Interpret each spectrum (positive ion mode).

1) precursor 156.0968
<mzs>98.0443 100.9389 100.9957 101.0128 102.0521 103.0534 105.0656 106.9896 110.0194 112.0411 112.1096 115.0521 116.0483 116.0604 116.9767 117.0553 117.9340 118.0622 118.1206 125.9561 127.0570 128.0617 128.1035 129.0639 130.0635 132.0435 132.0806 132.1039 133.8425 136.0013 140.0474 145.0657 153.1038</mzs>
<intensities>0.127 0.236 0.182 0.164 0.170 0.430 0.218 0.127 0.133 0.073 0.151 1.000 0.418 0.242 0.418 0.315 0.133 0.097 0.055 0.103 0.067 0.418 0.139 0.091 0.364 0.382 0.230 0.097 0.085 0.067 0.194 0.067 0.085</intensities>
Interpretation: No annotation. tR 5.9 min.

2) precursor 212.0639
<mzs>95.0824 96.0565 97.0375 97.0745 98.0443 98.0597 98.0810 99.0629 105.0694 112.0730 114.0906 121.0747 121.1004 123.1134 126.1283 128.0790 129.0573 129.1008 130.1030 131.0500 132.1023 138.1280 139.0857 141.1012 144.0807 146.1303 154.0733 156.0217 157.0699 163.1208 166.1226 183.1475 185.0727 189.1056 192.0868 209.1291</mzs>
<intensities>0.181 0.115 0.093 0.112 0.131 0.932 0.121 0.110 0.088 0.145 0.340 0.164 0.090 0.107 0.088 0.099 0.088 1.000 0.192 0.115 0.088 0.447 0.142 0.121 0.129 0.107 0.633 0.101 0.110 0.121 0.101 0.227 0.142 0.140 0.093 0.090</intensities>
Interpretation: Unknown. tR 6.1 min.

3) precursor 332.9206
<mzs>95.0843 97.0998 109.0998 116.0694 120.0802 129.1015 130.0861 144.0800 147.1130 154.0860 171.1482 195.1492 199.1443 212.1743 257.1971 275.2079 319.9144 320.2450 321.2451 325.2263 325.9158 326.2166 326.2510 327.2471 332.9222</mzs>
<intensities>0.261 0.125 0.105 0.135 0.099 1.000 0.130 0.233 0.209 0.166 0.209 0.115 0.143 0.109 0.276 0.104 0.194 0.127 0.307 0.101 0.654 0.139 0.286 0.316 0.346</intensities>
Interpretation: Fragments with one fitting formula: 116.0694 C5H10NO2+, 97.0998 C7H13+. tR 6.3 min.

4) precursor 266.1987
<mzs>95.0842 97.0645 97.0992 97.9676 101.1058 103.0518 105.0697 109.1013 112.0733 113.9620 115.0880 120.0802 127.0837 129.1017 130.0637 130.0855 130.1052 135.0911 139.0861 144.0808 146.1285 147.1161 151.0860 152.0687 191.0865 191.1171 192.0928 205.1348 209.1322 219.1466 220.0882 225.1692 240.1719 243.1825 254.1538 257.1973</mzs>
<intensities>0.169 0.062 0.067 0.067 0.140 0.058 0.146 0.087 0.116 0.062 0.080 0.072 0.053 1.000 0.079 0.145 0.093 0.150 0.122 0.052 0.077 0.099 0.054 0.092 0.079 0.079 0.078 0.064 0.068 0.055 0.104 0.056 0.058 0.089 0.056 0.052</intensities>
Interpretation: Fragments with one fitting formula: 146.1285 C6H16N3O+, 101.1058 C5H13N2+. tR 6.6 min.

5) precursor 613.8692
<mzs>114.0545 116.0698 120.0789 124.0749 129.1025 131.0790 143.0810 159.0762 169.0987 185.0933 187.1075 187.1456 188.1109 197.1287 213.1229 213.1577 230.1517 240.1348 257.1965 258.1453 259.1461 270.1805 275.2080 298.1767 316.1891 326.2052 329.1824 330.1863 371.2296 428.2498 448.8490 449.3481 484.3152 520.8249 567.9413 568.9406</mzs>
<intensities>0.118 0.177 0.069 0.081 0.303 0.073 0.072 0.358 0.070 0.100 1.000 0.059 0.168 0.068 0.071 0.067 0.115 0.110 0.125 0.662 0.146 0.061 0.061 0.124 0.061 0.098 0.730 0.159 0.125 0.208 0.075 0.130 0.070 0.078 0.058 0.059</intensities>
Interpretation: Fragments with one fitting formula: 131.0790 C5H11N2O2+, 116.0698 C5H10NO2+. tR 6.9 min.

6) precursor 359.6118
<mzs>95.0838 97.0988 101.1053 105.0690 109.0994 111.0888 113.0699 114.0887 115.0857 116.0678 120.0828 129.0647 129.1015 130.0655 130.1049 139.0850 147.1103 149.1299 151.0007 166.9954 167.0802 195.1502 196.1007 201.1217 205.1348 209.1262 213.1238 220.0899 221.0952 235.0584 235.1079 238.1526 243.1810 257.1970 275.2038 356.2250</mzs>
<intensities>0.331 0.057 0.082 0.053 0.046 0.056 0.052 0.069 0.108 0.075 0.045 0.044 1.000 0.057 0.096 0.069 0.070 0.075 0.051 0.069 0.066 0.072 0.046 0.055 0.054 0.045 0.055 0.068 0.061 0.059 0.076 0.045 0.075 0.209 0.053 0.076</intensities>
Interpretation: Fragments with one fitting formula: 147.1103 C6H15N2O2+, 115.0857 C5H11N2O+, 101.1053 C5H13N2+, 97.0988 C7H13+. tR 6.9 min.

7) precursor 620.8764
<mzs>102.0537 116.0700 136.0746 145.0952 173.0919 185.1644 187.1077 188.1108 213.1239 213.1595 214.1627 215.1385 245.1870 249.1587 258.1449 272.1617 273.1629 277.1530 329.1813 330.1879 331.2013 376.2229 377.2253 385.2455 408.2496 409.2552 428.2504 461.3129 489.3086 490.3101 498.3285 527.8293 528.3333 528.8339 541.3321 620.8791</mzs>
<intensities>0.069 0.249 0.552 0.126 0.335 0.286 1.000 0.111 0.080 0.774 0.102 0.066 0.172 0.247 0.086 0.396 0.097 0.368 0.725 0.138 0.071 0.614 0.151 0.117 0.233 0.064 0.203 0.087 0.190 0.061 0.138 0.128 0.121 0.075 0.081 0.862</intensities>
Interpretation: Fragments with one fitting formula: 116.0700 C5H10NO2+, 102.0537 C4H8NO2+. tR 7.0 min.

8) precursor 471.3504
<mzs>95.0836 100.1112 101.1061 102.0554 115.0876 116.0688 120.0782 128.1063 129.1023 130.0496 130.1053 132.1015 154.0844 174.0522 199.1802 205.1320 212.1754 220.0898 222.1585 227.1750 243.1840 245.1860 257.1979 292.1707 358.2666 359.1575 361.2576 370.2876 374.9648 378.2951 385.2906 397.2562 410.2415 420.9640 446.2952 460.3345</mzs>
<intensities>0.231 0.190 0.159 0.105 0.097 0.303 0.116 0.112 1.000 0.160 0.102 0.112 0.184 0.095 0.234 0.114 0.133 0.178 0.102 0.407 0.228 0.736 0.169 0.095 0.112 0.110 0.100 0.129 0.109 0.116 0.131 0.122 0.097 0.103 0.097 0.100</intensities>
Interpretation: Fragments with one fitting formula: 116.0688 C5H10NO2+, 115.0876 C5H11N2O+, 102.0554 C4H8NO2+, 101.1061 C5H13N2+, 100.1112 C6H14N+. tR 7.0 min.

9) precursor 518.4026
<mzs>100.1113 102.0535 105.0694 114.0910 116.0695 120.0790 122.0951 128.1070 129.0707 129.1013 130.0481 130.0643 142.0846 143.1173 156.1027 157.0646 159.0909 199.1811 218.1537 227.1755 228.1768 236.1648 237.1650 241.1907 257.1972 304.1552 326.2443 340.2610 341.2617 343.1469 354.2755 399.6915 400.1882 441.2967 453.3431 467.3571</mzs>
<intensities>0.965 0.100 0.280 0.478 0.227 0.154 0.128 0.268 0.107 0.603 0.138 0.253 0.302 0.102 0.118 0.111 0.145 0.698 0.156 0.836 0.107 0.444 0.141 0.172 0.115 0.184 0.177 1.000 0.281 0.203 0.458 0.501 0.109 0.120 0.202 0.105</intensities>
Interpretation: Fragments with one fitting formula: 156.1027 C8H14NO2+, 116.0695 C5H10NO2+, 102.0535 C4H8NO2+, 100.1113 C6H14N+. tR 7.1 min.

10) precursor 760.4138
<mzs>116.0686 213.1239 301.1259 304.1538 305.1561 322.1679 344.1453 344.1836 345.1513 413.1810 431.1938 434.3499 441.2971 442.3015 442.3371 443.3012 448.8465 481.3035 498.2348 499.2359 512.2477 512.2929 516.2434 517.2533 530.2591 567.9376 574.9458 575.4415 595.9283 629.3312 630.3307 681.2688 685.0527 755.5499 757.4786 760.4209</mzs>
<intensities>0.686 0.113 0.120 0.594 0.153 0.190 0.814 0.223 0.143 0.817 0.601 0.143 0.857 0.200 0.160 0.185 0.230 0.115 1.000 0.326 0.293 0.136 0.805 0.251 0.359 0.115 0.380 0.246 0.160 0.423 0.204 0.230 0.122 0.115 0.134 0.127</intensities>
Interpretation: Ion formula probably C37H58N7O10+. This scan alone may not settle the call. Confidence 0.62. tR 7.2 min.

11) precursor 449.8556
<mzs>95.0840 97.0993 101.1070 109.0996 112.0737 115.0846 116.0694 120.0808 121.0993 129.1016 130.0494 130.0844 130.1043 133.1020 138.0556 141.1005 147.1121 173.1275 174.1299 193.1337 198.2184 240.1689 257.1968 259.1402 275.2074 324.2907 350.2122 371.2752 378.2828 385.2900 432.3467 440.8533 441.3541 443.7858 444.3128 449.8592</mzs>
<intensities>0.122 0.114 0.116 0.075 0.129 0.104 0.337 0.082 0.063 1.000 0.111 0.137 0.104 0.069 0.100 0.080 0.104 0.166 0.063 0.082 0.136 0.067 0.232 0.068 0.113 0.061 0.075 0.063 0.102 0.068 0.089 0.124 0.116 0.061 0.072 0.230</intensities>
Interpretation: Fragments with one fitting formula: 116.0694 C5H10NO2+, 115.0846 C5H11N2O+, 101.1070 C5H13N2+, 97.0993 C7H13+. tR 7.4 min.

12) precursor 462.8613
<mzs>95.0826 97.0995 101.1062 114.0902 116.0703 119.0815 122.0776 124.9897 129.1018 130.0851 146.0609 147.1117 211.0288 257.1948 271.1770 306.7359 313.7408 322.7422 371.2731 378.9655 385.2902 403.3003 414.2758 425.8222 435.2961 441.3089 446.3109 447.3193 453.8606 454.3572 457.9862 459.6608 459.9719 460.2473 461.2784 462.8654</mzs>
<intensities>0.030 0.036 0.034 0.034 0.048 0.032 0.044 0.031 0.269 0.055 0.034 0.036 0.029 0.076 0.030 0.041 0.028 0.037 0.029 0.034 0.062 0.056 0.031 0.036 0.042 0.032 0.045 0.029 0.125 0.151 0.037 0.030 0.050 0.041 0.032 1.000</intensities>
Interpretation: Fragments with one fitting formula: 116.0703 C5H10NO2+, 101.1062 C5H13N2+, 97.0995 C7H13+. tR 7.6 min.

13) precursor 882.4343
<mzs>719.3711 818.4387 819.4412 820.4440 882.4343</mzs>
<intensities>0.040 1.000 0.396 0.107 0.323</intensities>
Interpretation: Ion C42H65N7NaO10S+, likely [M+Na]+ of C42H65N7O10S; structure open. Another ion of the same compound would help confirm this. Confidence 0.78. tR 7.7 min.

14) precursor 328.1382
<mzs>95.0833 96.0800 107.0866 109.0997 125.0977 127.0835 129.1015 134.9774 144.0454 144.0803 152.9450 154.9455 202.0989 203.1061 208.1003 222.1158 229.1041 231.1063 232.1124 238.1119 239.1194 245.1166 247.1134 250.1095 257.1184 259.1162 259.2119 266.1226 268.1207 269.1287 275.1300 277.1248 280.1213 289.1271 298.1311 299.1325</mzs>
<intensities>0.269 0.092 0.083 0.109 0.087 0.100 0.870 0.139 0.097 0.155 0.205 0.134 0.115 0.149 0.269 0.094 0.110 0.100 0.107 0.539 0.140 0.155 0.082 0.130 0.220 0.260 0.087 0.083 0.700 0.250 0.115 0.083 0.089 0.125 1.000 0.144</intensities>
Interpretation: Fragments with one fitting formula: 107.0866 C8H11+. tR 7.7 min.

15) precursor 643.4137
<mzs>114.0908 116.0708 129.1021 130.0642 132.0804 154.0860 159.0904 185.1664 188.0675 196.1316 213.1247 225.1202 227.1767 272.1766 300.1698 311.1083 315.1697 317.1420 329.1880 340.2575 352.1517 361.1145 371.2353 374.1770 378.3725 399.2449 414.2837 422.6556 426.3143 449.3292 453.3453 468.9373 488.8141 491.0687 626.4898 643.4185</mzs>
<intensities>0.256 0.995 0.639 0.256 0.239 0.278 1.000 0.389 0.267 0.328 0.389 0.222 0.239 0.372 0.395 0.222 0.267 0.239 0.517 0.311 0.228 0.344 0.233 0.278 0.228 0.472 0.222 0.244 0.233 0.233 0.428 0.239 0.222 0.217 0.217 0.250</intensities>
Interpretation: Fragments with one fitting formula: 116.0708 C5H10NO2+. tR 7.8 min.

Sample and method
Organism: Photorhabdus or Xenorhabdus
MS platform: impact
Preparation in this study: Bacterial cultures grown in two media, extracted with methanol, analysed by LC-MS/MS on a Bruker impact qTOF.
Sample metadata: material: bacterial culture extract; extract: methanol; method: Bruker impact qTOF LC-MS/MS
Data set: PhotoXeno Thai screen
